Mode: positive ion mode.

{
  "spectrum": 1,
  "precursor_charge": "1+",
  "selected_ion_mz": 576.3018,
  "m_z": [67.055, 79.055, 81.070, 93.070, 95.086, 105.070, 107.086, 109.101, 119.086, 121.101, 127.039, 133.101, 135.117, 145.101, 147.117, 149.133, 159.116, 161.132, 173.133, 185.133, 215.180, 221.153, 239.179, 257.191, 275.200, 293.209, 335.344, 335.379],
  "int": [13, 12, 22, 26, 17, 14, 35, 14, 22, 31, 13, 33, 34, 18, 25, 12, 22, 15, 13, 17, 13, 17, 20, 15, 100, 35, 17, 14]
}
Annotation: Ion formula probably C27H46NO12+. (p = 0.64). Retention 367 s.
Fragment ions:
- m/z 67.055 C5H7+
- m/z 79.055 C6H7+
- m/z 81.070 C6H9+
- m/z 93.070 C7H9+
- m/z 95.086 C7H11+
- m/z 105.070 C8H9+
- m/z 107.086 C8H11+
- m/z 109.101 C8H13+
- m/z 119.086 C9H11+
- m/z 121.101 C9H13+
- m/z 133.101 C10H13+
- m/z 135.117 C10H15+
- m/z 145.101 C11H13+
- m/z 147.117 C11H15+
- m/z 149.133 C11H17+
- m/z 159.116 C12H15+
- m/z 161.132 C12H17+
- m/z 173.133 C13H17+
- m/z 185.133 C14H17+
- m/z 215.180 C16H23+
- m/z 221.153 C14H21O2+
- m/z 239.179 C18H23+
- m/z 257.191 C18H25O+
- m/z 275.200 C18H27O2+

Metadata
Source: Origanum
Mass spectrometer: Orbitrap Fusion
Study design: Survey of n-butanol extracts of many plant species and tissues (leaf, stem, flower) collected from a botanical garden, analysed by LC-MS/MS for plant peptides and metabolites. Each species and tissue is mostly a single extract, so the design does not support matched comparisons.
Setting: botanical garden, adult live plants
Material: leaf
Dataset: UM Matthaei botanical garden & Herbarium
Keywords: Plant peptides
